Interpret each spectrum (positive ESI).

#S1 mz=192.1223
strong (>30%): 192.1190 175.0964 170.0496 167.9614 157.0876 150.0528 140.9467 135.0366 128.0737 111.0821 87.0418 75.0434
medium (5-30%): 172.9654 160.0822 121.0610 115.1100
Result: Ion formula probably C8H18NO4+. Much of the strong signal is not assigned to this ion. Retention time: 165 s.

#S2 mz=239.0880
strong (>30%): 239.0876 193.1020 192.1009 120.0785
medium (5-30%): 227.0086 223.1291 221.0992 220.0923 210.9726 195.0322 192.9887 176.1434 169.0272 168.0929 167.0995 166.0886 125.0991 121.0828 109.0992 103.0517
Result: Ion formula probably C10H16NaO5+. Another ion of the same compound would help confirm this. Retention time: 173 s.

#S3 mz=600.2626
strong (>30%): 267.1224 [C14H19O5+] 249.1124 [C14H17O4+]
medium (5-30%): 251.1200 250.1138
weak (<5%): 292.1095 268.1291 231.1016 [C14H15O3+] 205.0965
Result: Tentatively Lyoniresinol 9'-glucoside, COc1cc(C2c3c(cc(OC)c(O)c3OC)CC(CO)C2COC2OC(CO)C(O)C(O)C2O)cc(OC)c1O or a related isomer (C28H38O13, [M+NH4]+). Confidence 0.55. Retention time: 166 s.
Chance of each structure for C28H38O13 [M+NH4]+: Lyoniresinol 9'-glucoside, COc1cc(C2c3c(cc(OC)c(O)c3OC)CC(CO)C2COC2OC(CO)C(O)C(O)C2O)cc(OC)c1O, p=0.55; Lyoniresinol 9-glucoside, COc1cc(C2c3c(cc(OC)c(O)c3OC)CC(COC3OC(CO)C(O)C(O)C3O)C2CO)cc(OC)c1O, p=0.17; none of these, p=0.28

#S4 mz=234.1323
strong (>30%): 217.1065 [C10H17O5+ (NH3 lost)] 173.0804 [C8H13O4+ (C2H7NO lost)]
medium (5-30%): 218.1087 174.0835 155.0727 123.0860 111.0406
weak (<5%): 234.1324 [C10H20NO5+ precursor] 217.0679 199.0923 112.0465 107.0717 97.0962
Result: [M+NH4]+ of C10H16O5; best candidate, uncertain: Lactone G (AA-DEG), O=C1CCCCC(=O)OCCOCCO1. A better scan would help confirm this. Confidence 0.60. Retention time: 169 s.
Chance of each structure for C10H16O5 [M+NH4]+: Lactone G (AA-DEG), O=C1CCCCC(=O)OCCOCCO1, p=0.60; 6-(2-ethenoxyethoxy)-6-oxohexanoic acid, C=COCCOC(=O)CCCCC(=O)O, p=0.03; none of these, p=0.37

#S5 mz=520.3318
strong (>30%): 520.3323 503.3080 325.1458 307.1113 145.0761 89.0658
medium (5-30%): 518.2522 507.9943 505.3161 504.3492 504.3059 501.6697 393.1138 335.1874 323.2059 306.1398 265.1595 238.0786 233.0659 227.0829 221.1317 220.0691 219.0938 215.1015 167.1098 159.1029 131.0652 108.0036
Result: Ion formula probably C22H50NO12+. A better scan would help confirm this. Much of the strong signal is not assigned to this ion. Retention time: 171 s.

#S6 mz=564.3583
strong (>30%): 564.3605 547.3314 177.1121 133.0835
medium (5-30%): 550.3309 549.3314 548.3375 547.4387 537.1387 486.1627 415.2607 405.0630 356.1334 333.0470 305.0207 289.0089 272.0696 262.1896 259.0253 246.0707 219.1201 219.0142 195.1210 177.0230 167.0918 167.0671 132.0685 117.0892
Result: Ion formula probably C24H54NO13+. A better scan would help confirm this. Retention time: 175 s.

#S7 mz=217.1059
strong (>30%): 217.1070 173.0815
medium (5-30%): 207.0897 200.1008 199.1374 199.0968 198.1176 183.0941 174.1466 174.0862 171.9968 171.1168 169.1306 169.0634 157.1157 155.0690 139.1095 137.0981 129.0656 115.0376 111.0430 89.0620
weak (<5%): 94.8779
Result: The ion is C10H17O5+. A better scan would help confirm this. Retention time: 173 s.

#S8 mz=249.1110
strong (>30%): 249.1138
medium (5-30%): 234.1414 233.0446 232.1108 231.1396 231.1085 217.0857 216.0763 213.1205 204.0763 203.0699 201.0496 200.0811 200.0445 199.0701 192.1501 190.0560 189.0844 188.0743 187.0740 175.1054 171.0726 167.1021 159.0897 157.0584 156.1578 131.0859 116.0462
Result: The ion is C14H17O4+. A better scan would help confirm this. Much of the strong signal is not assigned to this ion. Retention time: 167 s.

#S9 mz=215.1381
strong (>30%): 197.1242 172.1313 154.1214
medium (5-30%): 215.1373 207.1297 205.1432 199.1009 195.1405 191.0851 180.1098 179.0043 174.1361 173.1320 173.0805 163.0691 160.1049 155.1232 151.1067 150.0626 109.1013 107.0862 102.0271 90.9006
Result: The ion is C10H19N2O3+. A better scan would help confirm this. Much of the strong signal is not assigned to this ion. Retention time: 159 s.

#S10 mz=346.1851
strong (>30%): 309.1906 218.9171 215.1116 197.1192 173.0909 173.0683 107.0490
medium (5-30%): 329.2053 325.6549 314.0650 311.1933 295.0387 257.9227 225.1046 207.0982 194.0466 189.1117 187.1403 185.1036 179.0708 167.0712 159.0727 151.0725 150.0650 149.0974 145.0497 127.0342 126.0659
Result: Ion formula probably C16H28NO7+. A better scan would help confirm this. Much of the strong signal is not assigned to this ion. Retention time: 158 s.

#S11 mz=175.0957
strong (>30%): 175.0961 [C8H15O4+ precursor] 157.0866 [C8H13O3+ (H2O lost)] 111.0803 [C7H11O+ (CH2O2 + H2O lost)]
medium (5-30%): 170.1637 158.9198 158.0914 157.1455 134.0589 129.0854 125.0012 117.0548 [C5H9O3+ (C3H6O lost)] 116.8420 116.1018 106.9895 99.0788 83.0845 [C6H11+ (C2H4O4 lost)] 76.0387
Result: [M+H]+ of C8H14O4; best candidate, uncertain: Suberic acid, O=C(O)CCCCCCC(=O)O. A better scan would help confirm this. Confidence 0.56. Retention time: 164 s.
Chance of each structure for C8H14O4 [M+H]+: Suberic acid, O=C(O)CCCCCCC(=O)O, p=0.56; none of these, p=0.44

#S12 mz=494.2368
strong (>30%): 449.2946 325.1204 315.1622 304.9545 303.1485 298.1452 297.1417 295.1275 291.0366 280.1491 279.1365 277.0300 273.0081 259.1244 233.0808 [C13H13O4+] 232.0743 [C16H10NO+] 225.0832 219.0759 211.0773 207.0867 [C8H15O6+] 197.0444 [C9H9O5+] 185.0845 180.0830 178.0931 151.0404 137.0607 [C8H9O2+] 135.1035 134.0703
Result: Ion formula probably C25H36NO9+. A better scan would help confirm this. Confidence 0.76. Retention time: 169 s.

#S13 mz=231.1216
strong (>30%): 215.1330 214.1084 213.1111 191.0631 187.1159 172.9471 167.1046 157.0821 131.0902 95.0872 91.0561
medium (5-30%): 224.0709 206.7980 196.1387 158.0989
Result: Losses from the precursor: H2O to 213.1111, CH2O2 + H2O to 167.1046. Retention time: 162 s.

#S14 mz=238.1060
strong (>30%): 238.1073 [C12H16NO4+ precursor] 192.1011 [C11H14NO2+ (CH2O2 lost)] 120.0797 [C8H10N+]
medium (5-30%): 221.1139 220.1028 195.1266 193.1053 187.0397 180.1045 179.8538 176.0695 [C10H10NO2+ (C2H6O2 lost)] 174.0967 167.0865 166.0851 [C9H12NO2+ (C3H4O2 lost)] 163.1224 163.0843 151.0725 149.0625 148.0772 131.0492 [C9H7O+] 130.0634 121.0821 107.0450 105.0653 84.0085 [C3H2NO2+]
weak (<5%): 80.9592
Result: [M+H]+ of C12H15NO4; best candidate, uncertain: N-lactoyl-phenylalanine, CC(O)C(=O)NC(Cc1ccccc1)C(=O)O. Confidence 0.57. Retention time: 174 s.
Chance of each structure for C12H15NO4 [M+H]+: N-lactoyl-phenylalanine, CC(O)C(=O)NC(Cc1ccccc1)C(=O)O, p=0.57; 3-hydroxypropionyl phenylalanine, O=C(CCO)NC(Cc1ccccc1)C(=O)O, p=0.07; none of these, p=0.36

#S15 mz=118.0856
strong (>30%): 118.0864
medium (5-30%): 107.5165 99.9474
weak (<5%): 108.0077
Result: Ion formula probably C5H12NO2+. A better scan would help confirm this. Retention time: 165 s.

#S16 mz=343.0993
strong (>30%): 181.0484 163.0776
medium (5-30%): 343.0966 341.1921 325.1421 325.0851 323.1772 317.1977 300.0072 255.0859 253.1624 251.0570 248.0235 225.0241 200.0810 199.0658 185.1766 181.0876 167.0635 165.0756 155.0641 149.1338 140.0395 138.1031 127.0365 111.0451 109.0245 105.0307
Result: Ion formula probably C15H19O9+. A better scan would help confirm this. Much of the strong signal is not assigned to this ion. Retention time: 175 s.

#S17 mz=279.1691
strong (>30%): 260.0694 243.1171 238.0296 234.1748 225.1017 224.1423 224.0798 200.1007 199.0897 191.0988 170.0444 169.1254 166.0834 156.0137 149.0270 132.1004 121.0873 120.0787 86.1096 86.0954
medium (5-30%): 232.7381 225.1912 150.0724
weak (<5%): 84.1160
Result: Small ions: 86.0954 C5H12N+. Formula candidates: C15H23N2O3+, score 0.09. Retention time: 163 s.

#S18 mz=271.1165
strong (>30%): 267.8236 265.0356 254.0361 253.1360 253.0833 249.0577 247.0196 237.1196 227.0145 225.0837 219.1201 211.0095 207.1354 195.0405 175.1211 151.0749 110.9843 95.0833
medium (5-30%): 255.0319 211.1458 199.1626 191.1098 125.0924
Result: Ion formula probably C11H20NaO6+. Another ion of the same compound would help confirm this. Much of the strong signal is not assigned to this ion. Retention time: 165 s.

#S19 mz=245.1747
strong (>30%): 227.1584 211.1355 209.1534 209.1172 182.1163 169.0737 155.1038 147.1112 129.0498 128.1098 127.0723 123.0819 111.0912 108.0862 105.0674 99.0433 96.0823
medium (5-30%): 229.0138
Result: Ion formula probably C13H25O4+. A better scan would help confirm this. Much of the strong signal is not assigned to this ion. Retention time: 173 s.

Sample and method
Organism: Homo sapiens
Instrument: maXis
This injection: time: week 9; treatment: personal products resumed; clinical group: healthy; material: skin swab, Face; method: C18 positive ESI, maXis Q-TOF
Title: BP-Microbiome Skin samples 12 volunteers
